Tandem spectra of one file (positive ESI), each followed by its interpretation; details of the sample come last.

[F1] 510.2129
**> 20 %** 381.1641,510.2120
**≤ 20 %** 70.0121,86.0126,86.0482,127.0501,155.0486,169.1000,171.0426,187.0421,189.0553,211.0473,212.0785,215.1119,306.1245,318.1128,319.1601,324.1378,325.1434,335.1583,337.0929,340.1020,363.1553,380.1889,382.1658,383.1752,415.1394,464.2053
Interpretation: Candidate ion formulas, none certain: C26H33NNaO8+, score 0.10. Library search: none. tR 1.3 min.

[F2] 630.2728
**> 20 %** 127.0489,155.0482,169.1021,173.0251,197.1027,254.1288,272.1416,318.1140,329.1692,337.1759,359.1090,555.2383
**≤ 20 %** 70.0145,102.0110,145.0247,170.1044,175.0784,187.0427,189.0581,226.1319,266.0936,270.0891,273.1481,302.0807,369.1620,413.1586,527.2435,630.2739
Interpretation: Mass differences fit C2H5NO2 to 555.2383. Small ions: 169.1021 C13H13+. Formula: undetermined. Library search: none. tR 1.3 min.

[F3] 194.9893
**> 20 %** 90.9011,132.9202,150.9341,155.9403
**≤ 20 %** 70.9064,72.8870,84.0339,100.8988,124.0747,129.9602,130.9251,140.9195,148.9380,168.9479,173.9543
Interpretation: Likely inorganic or metal-containing ion. Estimated probability 0.80. tR 1.4 min.

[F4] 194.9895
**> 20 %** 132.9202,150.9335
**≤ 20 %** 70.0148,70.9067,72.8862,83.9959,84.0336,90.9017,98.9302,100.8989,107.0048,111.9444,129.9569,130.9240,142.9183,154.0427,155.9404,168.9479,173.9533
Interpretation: Likely inorganic or metal-containing ion. Estimated probability 0.80. tR 1.5 min.

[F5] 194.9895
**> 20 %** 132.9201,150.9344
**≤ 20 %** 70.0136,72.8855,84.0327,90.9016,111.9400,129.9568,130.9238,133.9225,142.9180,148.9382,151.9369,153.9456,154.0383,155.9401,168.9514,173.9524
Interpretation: Likely inorganic or metal-containing ion. Estimated probability 0.80. tR 1.6 min.

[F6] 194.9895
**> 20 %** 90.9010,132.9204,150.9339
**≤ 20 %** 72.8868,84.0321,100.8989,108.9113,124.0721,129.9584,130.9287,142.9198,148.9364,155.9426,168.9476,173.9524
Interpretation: Likely inorganic or metal-containing ion. Estimated probability 0.80. tR 1.6 min.

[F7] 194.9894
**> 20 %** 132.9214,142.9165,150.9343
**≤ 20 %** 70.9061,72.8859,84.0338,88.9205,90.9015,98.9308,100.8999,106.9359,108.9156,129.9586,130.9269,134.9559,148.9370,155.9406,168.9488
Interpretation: Likely inorganic or metal-containing ion. Estimated probability 0.80. tR 1.7 min.

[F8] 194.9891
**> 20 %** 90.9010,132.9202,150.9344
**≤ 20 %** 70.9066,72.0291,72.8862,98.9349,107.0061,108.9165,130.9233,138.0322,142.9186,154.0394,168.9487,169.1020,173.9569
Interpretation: Likely inorganic or metal-containing ion. Estimated probability 0.80. tR 1.7 min.

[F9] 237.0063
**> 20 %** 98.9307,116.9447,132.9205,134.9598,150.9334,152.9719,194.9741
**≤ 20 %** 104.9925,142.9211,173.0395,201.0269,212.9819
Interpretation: Likely inorganic or metal-containing ion. Estimated probability 0.80. tR 1.8 min.

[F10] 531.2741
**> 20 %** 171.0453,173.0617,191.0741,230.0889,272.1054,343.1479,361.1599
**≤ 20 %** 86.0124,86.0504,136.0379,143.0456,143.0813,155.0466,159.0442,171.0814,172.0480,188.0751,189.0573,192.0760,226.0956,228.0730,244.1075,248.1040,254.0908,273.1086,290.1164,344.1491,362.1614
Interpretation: Candidate ion formulas, none certain: C25H43N2O8S+, score 0.18. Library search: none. tR 1.9 min.

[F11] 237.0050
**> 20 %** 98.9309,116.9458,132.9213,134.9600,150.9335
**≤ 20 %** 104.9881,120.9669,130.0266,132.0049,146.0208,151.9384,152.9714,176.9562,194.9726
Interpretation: Likely inorganic or metal-containing ion. Estimated probability 0.80. tR 1.9 min.

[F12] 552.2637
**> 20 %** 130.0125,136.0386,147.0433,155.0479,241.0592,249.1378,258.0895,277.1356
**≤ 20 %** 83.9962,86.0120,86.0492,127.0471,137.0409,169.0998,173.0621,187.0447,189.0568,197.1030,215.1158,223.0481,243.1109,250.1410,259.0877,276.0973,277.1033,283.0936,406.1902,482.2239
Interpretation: Candidate ion formulas, none certain: C28H42NO8S+, score 0.19. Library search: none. tR 2.0 min.

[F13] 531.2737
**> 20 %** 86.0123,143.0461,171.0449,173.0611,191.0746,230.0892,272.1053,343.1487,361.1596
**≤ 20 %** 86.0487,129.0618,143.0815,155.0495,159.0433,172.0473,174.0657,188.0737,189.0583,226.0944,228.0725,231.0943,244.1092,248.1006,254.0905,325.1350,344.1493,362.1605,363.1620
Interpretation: Candidate ion formulas, none certain: C25H43N2O8S+, score 0.16. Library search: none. tR 2.0 min.

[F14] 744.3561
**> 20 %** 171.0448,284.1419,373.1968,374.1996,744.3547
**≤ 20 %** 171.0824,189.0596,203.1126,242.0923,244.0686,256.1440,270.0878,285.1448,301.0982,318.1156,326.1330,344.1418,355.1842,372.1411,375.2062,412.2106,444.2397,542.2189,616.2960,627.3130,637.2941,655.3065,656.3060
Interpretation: Formula: undetermined. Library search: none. tR 2.2 min.

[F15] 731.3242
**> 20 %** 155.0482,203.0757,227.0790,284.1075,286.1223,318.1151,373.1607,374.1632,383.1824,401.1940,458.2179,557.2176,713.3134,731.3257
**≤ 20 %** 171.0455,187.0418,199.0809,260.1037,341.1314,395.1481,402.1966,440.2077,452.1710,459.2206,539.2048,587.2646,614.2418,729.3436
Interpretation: Mass differences fit H2O to 713.3134. Candidate ion formulas, none certain: C33H51N2O16+, score 0.24. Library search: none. tR 2.3 min.

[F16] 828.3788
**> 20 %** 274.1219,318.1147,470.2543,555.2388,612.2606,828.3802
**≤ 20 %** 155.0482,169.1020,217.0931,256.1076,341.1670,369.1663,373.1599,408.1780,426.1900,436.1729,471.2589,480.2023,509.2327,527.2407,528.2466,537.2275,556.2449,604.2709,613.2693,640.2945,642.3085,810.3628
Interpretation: Mass differences fit H2O to 810.3628. Small ions: 169.1020 C13H13+. Formula: undetermined. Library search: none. tR 2.3 min.

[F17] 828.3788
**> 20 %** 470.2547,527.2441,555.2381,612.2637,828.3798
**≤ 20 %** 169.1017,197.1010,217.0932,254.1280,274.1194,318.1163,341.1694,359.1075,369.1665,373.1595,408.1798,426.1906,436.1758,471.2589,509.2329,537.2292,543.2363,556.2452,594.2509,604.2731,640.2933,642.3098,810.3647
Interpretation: Mass differences fit H2O to 810.3647. Small ions: 169.1017 C13H13+. Formula: undetermined. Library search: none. tR 2.3 min.

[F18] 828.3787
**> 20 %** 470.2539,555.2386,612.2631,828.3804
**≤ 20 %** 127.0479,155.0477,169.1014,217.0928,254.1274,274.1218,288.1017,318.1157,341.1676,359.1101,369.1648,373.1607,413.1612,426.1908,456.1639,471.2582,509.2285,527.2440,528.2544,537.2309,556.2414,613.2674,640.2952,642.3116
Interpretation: Small ions: 169.1014 C13H13+. Formula: undetermined. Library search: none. tR 2.4 min.

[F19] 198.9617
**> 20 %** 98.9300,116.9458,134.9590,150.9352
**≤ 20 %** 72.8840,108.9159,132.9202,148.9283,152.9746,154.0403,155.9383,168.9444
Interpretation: Likely inorganic or metal-containing ion. Estimated probability 0.80. tR 3.8 min.

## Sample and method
Sample origin: Paenibacillus peoriae
Instrument: impact HD
Extract: water
Medium: DSMZ medium 514
Strain: DSM 8320
Setting: growth temperature 30 C
Project: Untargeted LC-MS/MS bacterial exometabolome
